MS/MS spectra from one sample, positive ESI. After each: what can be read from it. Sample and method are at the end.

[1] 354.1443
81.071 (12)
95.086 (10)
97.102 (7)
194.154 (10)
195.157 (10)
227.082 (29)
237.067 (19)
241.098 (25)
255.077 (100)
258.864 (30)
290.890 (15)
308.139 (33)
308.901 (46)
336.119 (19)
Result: Precursor loses CH2O2 to 308.139. [M+H]+ of C19H19N3O4; a weak lead is CC(=O)c1nc(C(=O)NC(C(=O)O)C(C)C)cc2c1[nH]c1ccccc12 or something close to it. Estimated probability 0.51. Elutes at 12.8 min.
Possible structures for C19H19N3O4 [M+H]+ (probability): CC(=O)c1nc(C(=O)NC(C(=O)O)C(C)C)cc2c1[nH]c1ccccc12: 0.29; something else: 0.71

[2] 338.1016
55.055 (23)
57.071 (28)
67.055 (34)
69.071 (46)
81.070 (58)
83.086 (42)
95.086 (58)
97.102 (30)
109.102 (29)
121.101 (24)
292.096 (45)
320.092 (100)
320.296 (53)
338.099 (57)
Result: Precursor loses H2O to 320.092. Low-mass fragments fit 95.086 C7H11+, 83.086 C6H11+, 81.070 C6H9+, 69.071 C5H9+, 67.055 C5H7+. Formula candidates: C19H16NO5+, score 0.63; C11H20N3O7S+, score 0.23. Top candidate: [M+H]+ of C19H15NO5. Elutes at 12.8 min.

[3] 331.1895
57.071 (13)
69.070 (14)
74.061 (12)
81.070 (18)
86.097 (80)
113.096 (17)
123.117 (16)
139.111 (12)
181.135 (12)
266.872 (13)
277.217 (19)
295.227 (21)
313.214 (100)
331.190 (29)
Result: Low-mass fragments fit 123.117 C9H15+, 113.096 C7H13O+, 86.097 C5H12N+, 81.070 C6H9+, 69.070 C5H9+. Elutes at 12.8 min.

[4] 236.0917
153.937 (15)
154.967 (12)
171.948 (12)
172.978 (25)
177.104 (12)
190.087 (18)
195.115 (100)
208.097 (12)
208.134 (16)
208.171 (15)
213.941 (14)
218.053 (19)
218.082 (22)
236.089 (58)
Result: Precursor loses H2O to 218.082, CO to 208.097, CH2O2 to 190.087. Ion formula probably C12H14NO4+. Elutes at 12.8 min.

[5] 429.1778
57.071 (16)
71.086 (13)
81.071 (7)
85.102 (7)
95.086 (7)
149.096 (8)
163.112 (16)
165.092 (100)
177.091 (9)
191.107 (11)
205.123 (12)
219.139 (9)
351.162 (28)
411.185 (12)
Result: Low-mass fragments fit 95.086 C7H11+, 85.102 C6H13+, 81.071 C6H9+, 71.086 C5H11+, 57.071 C4H9+. Elutes at 12.8 min.

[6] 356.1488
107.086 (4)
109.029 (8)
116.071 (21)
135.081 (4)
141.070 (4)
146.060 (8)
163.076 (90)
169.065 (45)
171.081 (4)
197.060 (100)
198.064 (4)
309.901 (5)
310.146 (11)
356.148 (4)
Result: Precursor loses CH2O2 to 310.146. Likely formula C20H21NO5 ([M+H]+, ion C20H22NO5+). Estimated probability 0.85. Elutes at 12.8 min.

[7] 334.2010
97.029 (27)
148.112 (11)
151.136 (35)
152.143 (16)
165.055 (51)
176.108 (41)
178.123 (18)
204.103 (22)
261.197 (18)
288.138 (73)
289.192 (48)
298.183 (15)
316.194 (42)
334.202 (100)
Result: Precursor loses 2 H2O to 298.183. Likely formula C19H27NO4 ([M+H]+, ion C19H28NO4+). Estimated probability 0.83. Elutes at 12.8 min.

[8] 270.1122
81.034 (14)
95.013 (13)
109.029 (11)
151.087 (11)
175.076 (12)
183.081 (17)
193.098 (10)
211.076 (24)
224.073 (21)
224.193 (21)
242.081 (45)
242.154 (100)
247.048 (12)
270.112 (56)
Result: Precursor loses C2H4 to 242.081. Ion formula probably C16H16NO3+. Elutes at 12.9 min.

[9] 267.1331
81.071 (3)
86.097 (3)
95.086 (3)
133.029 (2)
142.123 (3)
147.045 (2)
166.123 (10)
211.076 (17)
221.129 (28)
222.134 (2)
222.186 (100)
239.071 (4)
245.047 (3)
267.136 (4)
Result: Precursor loses CH2O2 to 221.129. Low-mass fragments fit 166.123 C10H16NO+. Elutes at 12.9 min.

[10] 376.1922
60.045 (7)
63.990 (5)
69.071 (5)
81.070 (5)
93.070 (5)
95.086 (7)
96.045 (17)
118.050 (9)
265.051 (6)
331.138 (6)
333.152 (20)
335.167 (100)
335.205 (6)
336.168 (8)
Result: Low-mass fragments fit 118.050 C4H8NO3+, 96.045 C5H6NO+, 95.086 C7H11+, 81.070 C6H9+, 60.045 C2H6NO+. Elutes at 12.9 min.

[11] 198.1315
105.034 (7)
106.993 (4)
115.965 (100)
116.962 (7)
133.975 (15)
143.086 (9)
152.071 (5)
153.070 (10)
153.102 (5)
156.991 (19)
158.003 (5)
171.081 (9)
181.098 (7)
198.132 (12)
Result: Unknown. Elutes at 12.9 min.

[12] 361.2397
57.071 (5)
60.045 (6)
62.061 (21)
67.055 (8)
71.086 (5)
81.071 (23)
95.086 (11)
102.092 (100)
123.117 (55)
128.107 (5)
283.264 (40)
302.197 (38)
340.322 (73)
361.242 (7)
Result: Low-mass fragments fit 123.117 C9H15+, 102.092 C5H12NO+, 95.086 C7H11+, 81.071 C6H9+, 62.061 C2H8NO+. Elutes at 12.9 min.

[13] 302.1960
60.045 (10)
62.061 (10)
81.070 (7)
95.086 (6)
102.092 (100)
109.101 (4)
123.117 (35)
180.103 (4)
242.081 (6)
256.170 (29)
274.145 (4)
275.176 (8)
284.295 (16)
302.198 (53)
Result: Ion formula probably C15H28NO5+. Estimated probability 0.90. Elutes at 12.9 min.
Possible structures for C15H27NO5 [M+H]+ (probability): CC1(C)CC(OC(=O)CCC(=O)O)CC(C)(C)N1CCO: 0.09; CCON1C(C)(C)CC(OC(=O)CCC(=O)O)CC1(C)C: 0.04; something else: 0.87

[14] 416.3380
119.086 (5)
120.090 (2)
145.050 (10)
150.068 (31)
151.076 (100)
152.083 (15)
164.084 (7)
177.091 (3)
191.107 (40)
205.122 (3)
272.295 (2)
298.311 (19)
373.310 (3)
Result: Formula candidates: C23H46NO5+, score 0.85. Top candidate: [M+H]+ of C23H45NO5. Elutes at 12.9 min.

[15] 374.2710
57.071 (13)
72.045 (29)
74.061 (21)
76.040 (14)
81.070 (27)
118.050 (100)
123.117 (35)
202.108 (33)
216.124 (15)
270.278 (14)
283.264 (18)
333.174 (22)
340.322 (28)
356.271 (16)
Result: Low-mass fragments fit 123.117 C9H15+, 118.050 C4H8NO3+, 81.070 C6H9+, 74.061 C3H8NO+, 72.045 C3H6NO+. Elutes at 13.0 min.

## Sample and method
Source given for the study: cereal vinegar sediment (food)
Mass spectrometer: Q Exactive HF-X
This injection: extract: 80% methanol; method: positive mode, HSS T3, Q Exactive HF-X; material: cereal vinegar sediment
Dataset: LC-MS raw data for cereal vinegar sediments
